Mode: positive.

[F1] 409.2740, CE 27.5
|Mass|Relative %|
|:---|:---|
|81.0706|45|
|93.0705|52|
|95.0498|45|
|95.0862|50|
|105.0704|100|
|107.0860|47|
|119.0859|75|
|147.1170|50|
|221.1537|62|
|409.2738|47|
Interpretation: Likely formula C27H36O3 ([M+H]+, ion C27H37O3+).
Peak formulas, by exact mass: 409.2738 C27H37O3+ precursor; 221.1537 C14H21O2+ loss of C13H16O; 147.1170 C11H15+; 119.0859 C9H11+; 107.0860 C8H11+; 105.0704 C8H9+; 95.0862 C7H11+; 95.0498 C6H7O+; 93.0705 C7H9+; 81.0706 C6H9+
Structure candidates for C27H36O3 [M+H]+, most likely first: Apo-10'-violaxanthal, CC(C=CC=O)=CC=CC=C(C)C=CC=C(C)C=CC12OC1(C)CC(O)CC2(C)C: 0.23; CC(C=CC=O)=CC=CC=C(C)C=CC=C(C)C1C=C2C(C)(C)CC(O)CC2(C)O1 (in silico): 0.05; CC(=O)CCCC(C)(C)C(=O)C=CC(C)=CC=CC(C)=CC=CC=C(C)C=CC=O: 0.03; something else: 0.69

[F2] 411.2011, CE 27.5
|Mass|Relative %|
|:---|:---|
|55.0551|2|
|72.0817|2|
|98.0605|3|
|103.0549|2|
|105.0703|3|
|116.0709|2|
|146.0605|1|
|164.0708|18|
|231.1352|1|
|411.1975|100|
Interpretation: By mass alone: 116.0709 C5H10NO2+, 105.0703 C8H9+, 103.0549 C8H7+, 98.0605 C5H8NO+. No confident formula. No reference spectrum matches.

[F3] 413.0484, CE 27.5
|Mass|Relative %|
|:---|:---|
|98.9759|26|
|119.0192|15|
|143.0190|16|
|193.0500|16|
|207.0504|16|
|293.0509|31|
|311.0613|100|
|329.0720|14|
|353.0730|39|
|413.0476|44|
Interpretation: No confident formula. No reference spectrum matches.

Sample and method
Organism listed for the study: Forsythia viridissima
MS platform: Q Exactive
Project: Reference metabolome of Forsythia viridissima, several tissues, redundant spectra removed
